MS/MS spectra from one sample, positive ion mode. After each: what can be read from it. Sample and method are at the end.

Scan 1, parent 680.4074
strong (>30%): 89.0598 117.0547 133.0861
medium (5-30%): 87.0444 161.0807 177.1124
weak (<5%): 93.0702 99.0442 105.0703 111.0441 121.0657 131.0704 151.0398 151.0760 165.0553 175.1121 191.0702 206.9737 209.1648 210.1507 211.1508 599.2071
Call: Low-mass fragments fit 133.0861 C6H13O3+, 117.0547 C5H9O3+, 89.0598 C4H9O2+, 87.0444 C4H7O2+. Commonly read as 133.0861 (polyethylene glycol unit), 89.0598 (polyethylene glycol unit), though other structures fit. No confident formula. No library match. RT 323 s.

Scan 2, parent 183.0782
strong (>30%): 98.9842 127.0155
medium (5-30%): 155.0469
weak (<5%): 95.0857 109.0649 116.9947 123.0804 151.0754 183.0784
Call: No confident formula. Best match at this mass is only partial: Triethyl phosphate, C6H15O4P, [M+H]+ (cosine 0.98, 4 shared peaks). RT 321 s.

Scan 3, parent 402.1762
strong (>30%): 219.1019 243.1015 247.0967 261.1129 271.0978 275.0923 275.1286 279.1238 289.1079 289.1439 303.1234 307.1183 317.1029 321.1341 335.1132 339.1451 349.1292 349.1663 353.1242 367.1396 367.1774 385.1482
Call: No confident formula. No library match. RT 318 s.

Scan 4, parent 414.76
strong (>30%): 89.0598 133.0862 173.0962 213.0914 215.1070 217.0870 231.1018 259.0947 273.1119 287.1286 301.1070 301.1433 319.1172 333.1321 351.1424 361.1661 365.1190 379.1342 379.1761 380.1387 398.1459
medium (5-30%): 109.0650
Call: Low-mass fragments fit 133.0862 C6H13O3+, 109.0650 C7H9O+, 89.0598 C4H9O2+. Commonly read as 133.0862 (polyethylene glycol unit), 89.0598 (polyethylene glycol unit), though other structures fit. No confident formula. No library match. RT 314 s.

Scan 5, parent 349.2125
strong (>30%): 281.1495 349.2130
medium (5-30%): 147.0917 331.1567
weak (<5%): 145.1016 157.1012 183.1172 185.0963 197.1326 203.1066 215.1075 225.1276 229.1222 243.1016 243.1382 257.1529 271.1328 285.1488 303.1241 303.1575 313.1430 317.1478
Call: Low-mass fragments fit 147.0917 C9H11N2+. No confident formula. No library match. RT 317 s.

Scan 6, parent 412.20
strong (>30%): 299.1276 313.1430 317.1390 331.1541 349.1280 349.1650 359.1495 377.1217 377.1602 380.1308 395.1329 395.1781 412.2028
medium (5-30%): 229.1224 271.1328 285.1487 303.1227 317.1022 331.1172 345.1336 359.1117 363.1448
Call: No confident formula. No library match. RT 311 s.

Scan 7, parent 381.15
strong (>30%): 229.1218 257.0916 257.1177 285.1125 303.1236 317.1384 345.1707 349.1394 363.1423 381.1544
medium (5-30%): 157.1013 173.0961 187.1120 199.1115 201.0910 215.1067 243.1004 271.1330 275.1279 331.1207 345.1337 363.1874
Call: Probably not a sample metabolite as such: calcium adduct ion, CaC14H31NO6S+. RT 318 s.

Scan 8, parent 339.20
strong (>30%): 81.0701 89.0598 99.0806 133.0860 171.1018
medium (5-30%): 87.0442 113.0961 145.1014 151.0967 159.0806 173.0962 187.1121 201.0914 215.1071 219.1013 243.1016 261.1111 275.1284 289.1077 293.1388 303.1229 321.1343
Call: Low-mass fragments fit 171.1018 C9H15O3+, 151.0967 C6H15O4+, 145.1014 C11H13+, 133.0860 C6H13O3+, 113.0961 C7H13O+, 99.0806 C6H11O+, 89.0598 C4H9O2+, 87.0442 C4H7O2+, 81.0701 C6H9+. Commonly read as 133.0860 (polyethylene glycol unit), 89.0598 (polyethylene glycol unit), though other structures fit. No confident formula. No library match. RT 315 s.

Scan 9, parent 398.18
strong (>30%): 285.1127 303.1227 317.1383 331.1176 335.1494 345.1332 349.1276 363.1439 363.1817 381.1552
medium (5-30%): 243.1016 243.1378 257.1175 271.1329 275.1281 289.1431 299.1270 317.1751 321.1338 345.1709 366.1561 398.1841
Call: No confident formula. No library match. RT 327 s.

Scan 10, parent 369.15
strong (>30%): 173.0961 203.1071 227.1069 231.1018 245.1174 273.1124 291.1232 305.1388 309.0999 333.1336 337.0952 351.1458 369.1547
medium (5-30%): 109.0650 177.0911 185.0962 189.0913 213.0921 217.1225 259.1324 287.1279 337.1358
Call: Low-mass fragments fit 109.0650 C7H9O+. No confident formula. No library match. RT 313 s.

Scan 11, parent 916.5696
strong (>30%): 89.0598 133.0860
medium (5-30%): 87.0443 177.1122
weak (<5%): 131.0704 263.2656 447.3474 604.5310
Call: Low-mass fragments fit 133.0860 C6H13O3+, 89.0598 C4H9O2+, 87.0443 C4H7O2+. Commonly read as 133.0860 (polyethylene glycol unit), 89.0598 (polyethylene glycol unit), though other structures fit. No confident formula. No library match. RT 325 s.

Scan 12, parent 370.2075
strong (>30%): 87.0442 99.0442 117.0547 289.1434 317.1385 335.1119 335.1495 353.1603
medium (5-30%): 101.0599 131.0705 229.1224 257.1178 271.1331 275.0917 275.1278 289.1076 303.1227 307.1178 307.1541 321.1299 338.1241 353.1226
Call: Low-mass fragments fit 131.0705 C6H11O3+, 117.0547 C5H9O3+, 101.0599 C5H9O2+, 99.0442 C5H7O2+, 87.0442 C4H7O2+. No confident formula. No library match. RT 313 s.

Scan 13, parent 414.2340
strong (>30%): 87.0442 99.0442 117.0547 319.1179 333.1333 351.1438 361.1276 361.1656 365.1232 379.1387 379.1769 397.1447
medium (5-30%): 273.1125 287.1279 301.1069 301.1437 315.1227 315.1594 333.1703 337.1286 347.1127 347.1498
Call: Low-mass fragments fit 117.0547 C5H9O3+, 99.0442 C5H7O2+, 87.0442 C4H7O2+. No confident formula. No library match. RT 327 s.

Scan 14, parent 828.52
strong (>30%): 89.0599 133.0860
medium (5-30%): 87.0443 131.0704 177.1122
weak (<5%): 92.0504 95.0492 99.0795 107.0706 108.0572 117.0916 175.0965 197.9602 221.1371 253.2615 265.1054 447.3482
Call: Low-mass fragments fit 133.0860 C6H13O3+, 131.0704 C6H11O3+, 89.0599 C4H9O2+, 87.0443 C4H7O2+. Commonly read as 133.0860 (polyethylene glycol unit), 89.0599 (polyethylene glycol unit), though other structures fit. No confident formula. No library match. RT 313 s.

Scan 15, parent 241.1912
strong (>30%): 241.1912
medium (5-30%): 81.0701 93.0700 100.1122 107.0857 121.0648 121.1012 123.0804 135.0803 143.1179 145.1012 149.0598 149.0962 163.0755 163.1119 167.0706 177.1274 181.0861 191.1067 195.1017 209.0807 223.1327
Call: Possibly a dimer of the ion at 121.1012. Low-mass fragments fit 143.1179 C7H15N2O+, 123.0804 C8H11O+, 121.1012 C9H13+, 107.0857 C8H11+, 100.1122 C6H14N+, 93.0700 C7H9+, 81.0701 C6H9+. No confident formula. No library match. RT 324 s.

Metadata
Organism listed for the study: Coral reef
Material: seawater exudate (dissolved organic matter)
Setting: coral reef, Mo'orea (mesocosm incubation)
Dataset: IIN - Coral Reef Metabolites Moorea
Repository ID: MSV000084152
